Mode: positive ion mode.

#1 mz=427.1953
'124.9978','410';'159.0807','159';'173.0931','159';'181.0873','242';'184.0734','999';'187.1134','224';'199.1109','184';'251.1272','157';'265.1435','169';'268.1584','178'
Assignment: Mass differences fit C6H10O5 to 265.1435. Retention time: 176 s.

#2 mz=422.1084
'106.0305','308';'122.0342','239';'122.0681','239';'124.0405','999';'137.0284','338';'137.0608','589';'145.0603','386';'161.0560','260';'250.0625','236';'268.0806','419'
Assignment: Fragments with one fitting formula: 145.0603 C5H9N2O3+, 122.0342 C5H4N3O+. Retention time: 177 s.

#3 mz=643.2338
'141.0526','110';'145.1016','96' <C11H13+>;'151.0385','999' <C8H7O3+>;'152.0397','191';'169.0501','128' <C8H9O4+>;'169.0867','131' <C9H13O3+>;'181.0505','92' <C9H9O4+>;'201.0547','113' <C12H9O3+>;'313.0891','125';'643.2331','179' <C33H39O13+ (precursor)>
Assignment: Ion formula probably C33H39O13+. A better scan would help confirm this. (p = 0.63). Retention time: 221 s.

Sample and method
Source given for the study: Homo sapiens
MS platform: maXis
Study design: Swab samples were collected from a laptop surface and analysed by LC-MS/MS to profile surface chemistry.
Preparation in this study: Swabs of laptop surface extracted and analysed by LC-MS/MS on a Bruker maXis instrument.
Material: laptop surface swab
Setting: laptop surface
Project: laptop v3
